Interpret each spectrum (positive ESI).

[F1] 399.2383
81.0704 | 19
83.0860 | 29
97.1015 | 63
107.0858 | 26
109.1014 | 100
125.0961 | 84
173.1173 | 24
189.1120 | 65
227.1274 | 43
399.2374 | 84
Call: Likely formula C21H34O7 ([M+H]+, ion C21H35O7+). tR 254 s.

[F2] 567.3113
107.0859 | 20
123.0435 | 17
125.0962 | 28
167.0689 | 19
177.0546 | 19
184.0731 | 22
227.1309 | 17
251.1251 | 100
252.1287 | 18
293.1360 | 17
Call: Ion formula probably C28H48NaO10+. This spectrum alone may not be enough to confirm it. tR 254 s.

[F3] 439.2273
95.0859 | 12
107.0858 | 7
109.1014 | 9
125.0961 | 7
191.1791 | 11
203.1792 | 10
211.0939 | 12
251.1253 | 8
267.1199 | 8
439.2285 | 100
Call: Likely formula C21H36O8 ([M+Na]+, ion C21H36NaO8+). This scan alone may not settle the call. tR 254 s.

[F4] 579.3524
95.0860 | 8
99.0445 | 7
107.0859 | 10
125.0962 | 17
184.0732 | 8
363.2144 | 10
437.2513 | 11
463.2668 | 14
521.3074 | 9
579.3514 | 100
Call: Fragments with one fitting formula: 125.0962 C8H13O+, 107.0859 C8H11+, 95.0860 C7H11+. tR 255 s.

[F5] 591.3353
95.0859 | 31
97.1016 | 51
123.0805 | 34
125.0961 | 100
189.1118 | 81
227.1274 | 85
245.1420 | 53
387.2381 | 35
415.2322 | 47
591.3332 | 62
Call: Fragments with one fitting formula: 125.0961 C8H13O+, 97.1016 C7H13+, 95.0859 C7H11+. tR 255 s.

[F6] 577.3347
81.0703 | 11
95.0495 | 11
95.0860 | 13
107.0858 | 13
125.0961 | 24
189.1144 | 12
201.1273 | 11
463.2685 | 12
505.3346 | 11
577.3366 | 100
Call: Fragments with one fitting formula: 125.0961 C8H13O+, 107.0858 C8H11+, 95.0860 C7H11+. Tentative formulas, best first: C30H50NaO9+ 0.15. tR 256 s.

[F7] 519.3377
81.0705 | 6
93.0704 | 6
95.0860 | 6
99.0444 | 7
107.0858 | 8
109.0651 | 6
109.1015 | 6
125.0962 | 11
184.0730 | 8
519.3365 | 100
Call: Fragments with one fitting formula: 125.0962 C8H13O+, 107.0858 C8H11+, 99.0444 C5H7O2+. tR 256 s.

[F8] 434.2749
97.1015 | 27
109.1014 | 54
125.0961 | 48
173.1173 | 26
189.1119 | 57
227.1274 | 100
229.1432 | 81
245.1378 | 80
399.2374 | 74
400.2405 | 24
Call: Losses from the precursor: H2O + NH3 to 399.2374. Likely formula C21H36O8 ([M+NH4]+, ion C21H40NO8+). tR 256 s.

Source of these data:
Organism or sample type: Homo sapiens
Acquired on: Q Exactive
Material: skin swab
Title: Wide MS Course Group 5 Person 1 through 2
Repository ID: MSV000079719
